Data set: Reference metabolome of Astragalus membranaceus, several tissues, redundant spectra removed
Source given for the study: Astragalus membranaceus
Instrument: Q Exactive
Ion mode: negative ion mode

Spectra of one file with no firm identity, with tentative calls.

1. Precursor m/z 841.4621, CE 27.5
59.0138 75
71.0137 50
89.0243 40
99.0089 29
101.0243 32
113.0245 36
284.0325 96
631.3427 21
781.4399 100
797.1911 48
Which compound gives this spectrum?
Small ions: 113.0245 C5H5O3-, 101.0243 C4H5O3-, 99.0089 C4H3O3-, 89.0243 C3H5O3-, 71.0137 C3H3O2-, 59.0138 C2H3O2-. Commonly read as 113.0245 (hexuronic acid or hexose fragment), 89.0243 (lactate), though other structures fit. Formula: undetermined. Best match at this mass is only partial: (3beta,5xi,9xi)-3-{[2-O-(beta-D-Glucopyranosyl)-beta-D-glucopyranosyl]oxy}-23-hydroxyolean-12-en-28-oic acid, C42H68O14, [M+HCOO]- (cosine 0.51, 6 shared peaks).

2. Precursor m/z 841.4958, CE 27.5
59.0138 21 C2H3O2-
71.0138 19 C3H3O2-
73.0295 3
83.0137 2
85.0294 8 C4H5O2-
89.0243 14 C3H5O3-
101.0244 22 C4H5O3-
113.0242 13 C5H5O3-
119.0347 3
781.4749 100 C42H69O13- loss of C2H4O2
What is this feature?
Ion formula probably C44H73O15-. (p = 0.76)

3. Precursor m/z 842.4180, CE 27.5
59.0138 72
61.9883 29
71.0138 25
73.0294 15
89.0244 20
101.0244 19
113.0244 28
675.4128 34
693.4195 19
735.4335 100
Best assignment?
Small ions: 113.0244 C5H5O3-, 101.0244 C4H5O3-, 89.0244 C3H5O3-, 73.0294 C3H5O2-, 71.0138 C3H3O2-, 59.0138 C2H3O2-. Commonly read as 113.0244 (hexuronic acid or hexose fragment), 89.0244 (lactate), though other structures fit. Formula: undetermined. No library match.
